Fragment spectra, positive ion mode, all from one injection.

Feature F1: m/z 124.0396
strong (>30%): 78.0351 [C5H4N+ loss of CH2O2] 80.0504 [C5H6N+ loss of CO2] 96.0458 [C5H6NO+ loss of CO] 124.0396 [C6H6NO2+ (precursor)]
medium (5-30%): 77.0396 79.0427 81.0492 95.0449 97.0484 106.0301 [C6H4NO+ loss of H2O] 108.0578 109.0762 111.0316
What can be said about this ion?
Likely nicotinic acid, O=C(O)c1cccnc1 (C6H5NO2, [M+H]+). Likely class: Pyridines and derivatives. Estimated probability 0.88. tR 0.3 min.
Structure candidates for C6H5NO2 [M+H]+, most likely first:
  0.88 nicotinic acid, O=C(O)c1cccnc1
  0.12 not listed

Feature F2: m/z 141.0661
strong (>30%): 81.0449 [C4H5N2+ loss of C2H4O2] 95.0610 [C5H7N2+ loss of CH2O2]
medium (5-30%): 68.0503 [C4H6N+ loss of C2H3NO2] 82.0511 84.0814 93.0449 [C5H5N2+ loss of CH4O2] 96.0676 98.0964 123.0548 141.0670 [C6H9N2O2+ (precursor)]
weak (<5%): 72.0821 94.0292 97.0756 101.0599 102.0553 110.0602 121.0385 124.0387 139.0544
Identity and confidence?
[M+H]+ of C6H8N2O2; best candidate, uncertain: imidazole propionate, O=C(O)CCc1c[nH]cn1. Estimated probability 0.70. tR 0.3 min.
Structure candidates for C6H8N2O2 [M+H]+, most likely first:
  0.70 imidazole propionate, O=C(O)CCc1c[nH]cn1
  0.30 not listed

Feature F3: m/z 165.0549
strong (>30%): 91.0553 [C7H7+ loss of C2H2O3] 95.0501 [C6H7O+ loss of C3H2O2] 119.0495 [C8H7O+ loss of CH2O2] 149.0465
medium (5-30%): 65.0409 69.0457 77.0396 [C6H5+ loss of C3H4O3] 92.0595 94.0431 94.0678 103.0579 105.0445 107.0503 120.0548 120.0813 122.0601 123.0441 124.0500 124.0872 146.0625 147.0441 [C9H7O2+ loss of H2O] 148.0440 151.0548
weak (<5%): 96.0489 107.0251 108.0456 109.0652 [C7H9O+ loss of C2O2] 116.0580 119.0153
Which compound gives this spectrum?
Composition C9H9O3+; not identified further. This scan alone may not settle the call. Estimated probability 0.98. tR 0.3 min.

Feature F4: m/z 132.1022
strong (>30%): 86.0969 [C5H12N+ loss of CH2O2]
medium (5-30%): 69.0705 [C5H9+ loss of CH5NO2] 84.0814 [C5H10N+ loss of CH4O2]
weak (<5%): 82.0664 87.0994 107.0490 115.0568
What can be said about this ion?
Tentatively Leucine, CC(C)CC(N)C(=O)O or a related isomer (C6H13NO2, [M+H]+). Estimated probability 0.61. tR 0.3 min.
Structure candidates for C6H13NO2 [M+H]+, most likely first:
  0.61 Leucine, CC(C)CC(N)C(=O)O
  0.05 Isoleucine, CCC(C)C(N)C(=O)O
  0.34 not listed

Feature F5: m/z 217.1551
strong (>30%): 84.0813 [C5H10N+] 130.0869 [C6H12NO2+ loss of C4H9NO]
medium (5-30%): 70.0664 [C4H8N+] 112.0762 [C6H10NO+] 129.1020 [C6H13N2O+ loss of C4H8O2] 142.0858 [C7H12NO2+ loss of C3H9NO]
weak (<5%): 68.0507 72.0805 74.0612 85.0299 85.0847 86.0969 87.0415 94.0676 95.0863 96.0822 99.1003 102.0453 108.0800 110.0720 114.0550 116.0702 118.0891 120.0793 123.0812 126.0914 128.0741 133.0737 137.0735 147.1141 [C6H15N2O2+ loss of C4H6O] 155.0540 157.0765 158.0787 170.1186 186.0614 217.1531 [C10H21N2O3+ (precursor)]
Best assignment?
C10H21N2O3+; most likely C10H20N2O3 as [M+H]+. No structure assigned. Estimated probability 0.90. tR 0.4 min.
Structure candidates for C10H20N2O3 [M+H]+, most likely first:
  0.12 Lys-C4:0, CCCC(=O)NC(CCCCN)C(=O)O
  0.88 not listed

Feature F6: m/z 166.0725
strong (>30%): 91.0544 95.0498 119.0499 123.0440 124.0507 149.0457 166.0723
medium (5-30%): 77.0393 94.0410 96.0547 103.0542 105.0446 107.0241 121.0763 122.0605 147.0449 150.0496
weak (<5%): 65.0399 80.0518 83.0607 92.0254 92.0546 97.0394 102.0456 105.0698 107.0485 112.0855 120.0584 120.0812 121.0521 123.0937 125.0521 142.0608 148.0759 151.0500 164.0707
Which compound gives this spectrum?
C6H8N5O+; most likely C6H7N5O as [M+H]+. No structure assigned. tR 0.3 min.

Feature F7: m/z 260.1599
strong (>30%): 84.0456 [C4H6NO+] 86.0973 [C5H12N+] 100.0762 [C5H10NO+] 132.1023 [C6H14NO2+] 197.1301 [C10H17N2O2+ loss of CH5NO2]
medium (5-30%): 83.0621 84.0820 [C5H10N+] 85.0293 [C4H5O2+] 85.0488 87.1008 102.0547 [C4H8NO2+] 119.0487 [C8H7O+] 123.0796 128.1073 [C7H14NO+] 129.0661 [C5H9N2O2+] 143.1181 [C7H15N2O+] 152.1082 [C9H14NO+] 157.0766 [C10H9N2+] 160.0990 169.0833 196.1451 [C10H18N3O+ loss of CH2O2 + H2O] 198.1303 214.1440 242.1485 [C11H20N3O3+ loss of H2O] 243.1362 [C11H19N2O4+ loss of NH3]
weak (<5%): 85.0631 101.0758 121.0686 121.1017 [C9H13+] 128.0043 133.1078 135.0751 137.0956 [C9H13O+] 152.9876 167.0711 [C9H11O3+ loss of C2H11N3O] 170.1197
Which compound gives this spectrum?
Tentatively Gln-Leu, CC(C)CC(NC(=O)C(N)CCC(N)=O)C(=O)O or a related isomer (C11H21N3O4, [M+H]+). Estimated probability 0.52. tR 0.6 min.
Structure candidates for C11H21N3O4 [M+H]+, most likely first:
  0.52 Gln-Leu, CC(C)CC(NC(=O)C(N)CCC(N)=O)C(=O)O
  0.05 Gln-Ile, CCC(C)C(NC(=O)C(N)CCC(N)=O)C(=O)O
  0.43 not listed

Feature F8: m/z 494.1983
strong (>30%): 126.0544 [C6H8NO2+] 138.0552 [C7H8NO2+] 144.0658 [C6H10NO3+] 148.0608 [C5H10NO4+]
medium (5-30%): 84.0452 [C4H6NO+] 102.0566 114.0579 116.0713 [C5H10NO2+] 117.0746 120.0806 [C8H10N+] 121.0803 127.0594 129.1043 130.0488 [C5H8NO3+] 139.0591 149.0636 166.0873 [C9H12NO2+] 168.0656 [C8H10NO3+] 171.0723 186.0760 [C8H12NO4+] 197.0903 216.1231 [C10H18NO4+] 230.1045 273.1073 [C11H17N2O6+] 301.1400 [C13H21N2O6+] 325.1491 [C13H25O9+] 329.1354 [C14H21N2O7+] 422.2012
weak (<5%): 96.0439 [C5H6NO+] 99.0451 [C5H7O2+] 110.0690 157.1319 166.0498 [C8H8NO3+] 219.1330 [C9H19N2O4+] 243.1077 [C8H19O8+] 277.1295 [C12H21O7+]
Best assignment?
Tentatively CC(=O)NC1C(O)OC(CO)C(O)C1OC(C)C(=O)NC(C)C(=O)NC(CCC(=O)O)C(=O)O or a related isomer (C19H31N3O12, [M+H]+). Estimated probability 0.56. tR 0.5 min.
Structure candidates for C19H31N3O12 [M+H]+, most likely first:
  0.56 CC(=O)NC1C(O)OC(CO)C(O)C1OC(C)C(=O)NC(C)C(=O)NC(CCC(=O)O)C(=O)O
  0.44 not listed

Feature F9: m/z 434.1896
strong (>30%): 169.0974 [C8H13N2O2+] 201.0697 434.1889 [C17H32N5O4S2+ (precursor)]
medium (5-30%): 112.0401 [C5H6NO2+] 112.1120 [C7H14N+] 127.0869 [C6H11N2O+] 159.0591 [C6H11N2OS+] 170.1009 183.1139 [C9H15N2O2+] 235.0566 240.1711 [C12H22N3O2+] 257.1982 [C12H25N4O2+] 272.1436 [C12H22N3O2S+] 289.1699 [C12H25N4O2S+] 304.1142 306.1303 [C12H24N3O2S2+] 323.1576 [C12H27N4O2S2+] 374.1674 [C15H28N5O2S2+ loss of C2H4O2] 392.1798 [C15H30N5O3S2+ loss of C2H2O] 416.1788 [C17H30N5O3S2+ loss of H2O]
weak (<5%): 84.0812 [C5H10N+] 129.1399 [C7H17N2+] 151.0864 [C8H11N2O+] 198.1605 [C10H20N3O+] 200.0854 [C8H14N3OS+] 202.0732 215.0868 218.0952 246.1265 [C10H20N3O2S+] 252.0823 266.0999 [C9H20N3O2S2+] 324.1580 347.1575 [C14H27N4O2S2+ loss of C3H5NO2] 393.1820 406.1943 [C16H32N5O3S2+ loss of CO] 417.1641 [C17H29N4O4S2+ loss of NH3]
What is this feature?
C17H32N5O4S2+; most likely C17H31N5O4S2 as [M+H]+. No structure assigned. Estimated probability 0.85. tR 0.4 min.

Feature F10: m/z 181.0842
strong (>30%): 91.0547 [C7H7+ loss of C3H6O3] 123.0448 137.0598
medium (5-30%): 65.0424 68.9975 [C3HO2+] 81.0691 [C6H9+] 95.0490 [C6H7O+ loss of C4H6O2] 113.9655 119.0493 [C8H7O+ loss of C2H6O2] 123.0804
Identity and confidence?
Tentative composition C10H13O3+. Estimated probability 0.69. tR 1.2 min.

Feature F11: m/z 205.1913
strong (>30%): 130.1231 [C7H16NO+ loss of C3H9NO]
medium (5-30%): 70.0664 [C4H8N+] 84.0815 [C5H10N+] 112.1124 [C7H14N+ loss of C3H11NO2] 144.1019
weak (<5%): 72.0813 85.0843 110.0982 116.0750 118.0874 122.9249 131.1275 135.0299 158.0788 186.1106
What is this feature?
[M+H]+ of C10H24N2O2; best candidate, uncertain: 3-[4-(3-hydroxypropylamino)butylamino]propan-1-ol, OCCCNCCCCNCCCO. Estimated probability 0.67. tR 0.2 min.
Structure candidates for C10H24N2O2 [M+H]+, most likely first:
  0.67 3-[4-(3-hydroxypropylamino)butylamino]propan-1-ol, OCCCNCCCCNCCCO
  0.33 not listed

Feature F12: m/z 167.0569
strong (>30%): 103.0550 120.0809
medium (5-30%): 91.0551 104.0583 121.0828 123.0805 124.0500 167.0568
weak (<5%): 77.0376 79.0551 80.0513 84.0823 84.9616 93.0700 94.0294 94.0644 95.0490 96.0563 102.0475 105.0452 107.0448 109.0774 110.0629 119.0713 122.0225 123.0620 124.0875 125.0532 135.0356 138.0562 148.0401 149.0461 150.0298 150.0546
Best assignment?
Composition C6H7N4O2+; not identified further. Much of the strong signal is not assigned to this ion. tR 0.5 min.

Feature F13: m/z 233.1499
strong (>30%): 74.0606 [C3H8NO+] 86.0972 [C5H12N+] 132.1022 [C6H14NO2+]
medium (5-30%): 69.0688 [C5H9+] 70.0651 [C4H8N+] 84.0814 [C5H10N+] 95.0128 [C5H3O2+] 97.0653 [C6H9O+] 100.0224 100.0759 [C5H10NO+] 105.0685 107.0497 [C7H7O+] 110.0681 111.0804 [C7H11O+] 112.0217 112.9915 113.0697 115.0536 [C9H7+] 126.0900 128.0162 129.1019 [C6H13N2O+] 131.0037 138.1017 139.0049 139.0748 [C8H11O2+ loss of C2H10N2O2] 142.1222 [C8H16NO+ loss of C2H5NO3] 146.0284 147.0623 149.0123 149.0587 159.0914 169.1333 [C9H17N2O+ loss of CH2O2 + H2O] 172.0913 186.0223 187.1451 [C9H19N2O2+ loss of CH2O2] 190.0981
Which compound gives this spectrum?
C10H21N2O4+; most likely C10H20N2O4 as [M+H]+. No structure assigned. Estimated probability 0.77. tR 0.6 min.

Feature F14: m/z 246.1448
strong (>30%): 110.0241 [C5H4NO2+] 113.1083 [C6H13N2+] 124.0398 [C6H6NO2+] 141.1024 [C7H13N2O+] 166.0857 [C9H12NO2+ loss of CH8N2O2]
medium (5-30%): 84.0459 84.0813 [C5H10N+] 85.0409 [C3H5N2O+] 86.0962 [C5H12N+] 87.0559 [C3H7N2O+] 94.0674 96.0820 [C6H10N+] 98.0244 [C4H4NO2+] 100.0751 [C5H10NO+] 107.0870 [C8H11+] 109.0650 [C7H9O+] 110.0955 [C7H12N+] 114.0903 [C6H12NO+] 116.0687 120.0796 [C8H10N+] 123.0819 123.1165 [C9H15+] 124.0763 [C7H10NO+] 125.0715 [C6H9N2O+] 134.0269 144.0671 155.1159 169.0941 181.0981 [C9H13N2O2+ loss of CH7NO2] 183.1189 184.0406 184.0915 187.0947 200.1269 212.0932 213.0946
What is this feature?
Tentatively Asn-Leu, CC(C)CC(NC(=O)C(N)CC(N)=O)C(=O)O or a related isomer (C10H19N3O4, [M+H]+). Likely class: Carboxylic acids and derivatives. Estimated probability 0.53. tR 0.6 min.
Structure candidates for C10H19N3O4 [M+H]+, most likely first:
  0.53 Asn-Leu, CC(C)CC(NC(=O)C(N)CC(N)=O)C(=O)O
  0.47 not listed

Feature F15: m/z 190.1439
strong (>30%): 70.0664 [C4H8N+] 84.0447 [C4H6NO+] 84.0817 [C5H10N+] 98.0978 [C6H12N+ loss of C3H8O3] 100.0760 [C5H10NO+ loss of C4H10O2] 130.0502 142.1226 [C8H16NO+ loss of CH4O2] 144.1388 [C8H18NO+ loss of CH2O2] 190.1434 [C9H20NO3+ (precursor)]
medium (5-30%): 71.0689 72.0442 [C3H6NO+] 72.0800 [C4H10N+] 82.0670 85.0649 [C5H9O+] 86.0444 98.0605 [C5H8NO+ loss of C4H12O2] 98.9753 102.0584 102.0919 [C5H12NO+ loss of C4H8O2] 111.0798 [C7H11O+ loss of C2H9NO2] 112.0780 114.0931 116.0712 [C5H10NO2+ loss of C4H10O] 118.0870 [C5H12NO2+ loss of C4H8O] 124.0752 [C7H10NO+ loss of C2H10O2] 126.0928 [C7H12NO+ loss of C2H8O2] 128.0689 130.0864 [C6H12NO2+ loss of C3H8O] 130.1246 131.0490 142.0861 [C7H12NO2+ loss of C2H8O] 144.1053 146.0270 146.0786 147.0914 188.1289
Annotation?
C9H20NO3+; most likely C9H19NO3 as [M+H]+. No structure assigned. Estimated probability 0.82. tR 0.3 min.
Structure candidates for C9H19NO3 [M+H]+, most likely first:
  0.07 CC(C)CC(NC(C)CO)C(=O)O
  0.04 2-(2-hydroxypropylamino)-4-methylpentanoic acid, CC(C)CC(NCC(C)O)C(=O)O
  0.89 not listed

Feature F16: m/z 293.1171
strong (>30%): 88.0220 [C3H6NS+] 134.0271 [C4H8NO2S+]
medium (5-30%): 84.0443 [C4H6NO+] 84.0818 [C5H10N+] 86.0965 [C5H12N+] 88.0395 [C3H6NO2+] 97.0275 [C5H5O2+] 112.0773 116.0724 119.0494 [C8H7O+] 120.0813 [C8H10N+] 121.0744 122.0260 [C3H8NO2S+] 123.0799 126.0907 [C7H12NO+] 129.0679 129.1008 136.0751 [C8H10NO+] 140.0722 [C7H10NO2+] 146.0809 [C6H12NO3+] 150.0938 [C6H16NOS+] 158.0855 159.0832 [C8H15OS+] 161.0687 161.1017 164.1087 165.0572 [C6H13O3S+] 172.0965 [C8H14NO3+] 172.9899 212.1301 [C11H18NO3+ loss of H3NO2S] 217.1325 223.0741 [C7H15N2O4S+ loss of C4H6O] 228.1177 230.1380 [C11H20NO4+ loss of HNOS] 258.1317 293.1201 [C11H21N2O5S+ (precursor)]
Which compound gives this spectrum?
C11H21N2O5S+; most likely C11H20N2O5S as [M+H]+. No structure assigned. Estimated probability 0.84. tR 0.5 min.

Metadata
Species: Homo sapiens
MS platform: maXis
Extract: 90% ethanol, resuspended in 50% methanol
Material: feces (swab extract)
Method: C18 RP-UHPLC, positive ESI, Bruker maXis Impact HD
Project: feeding study
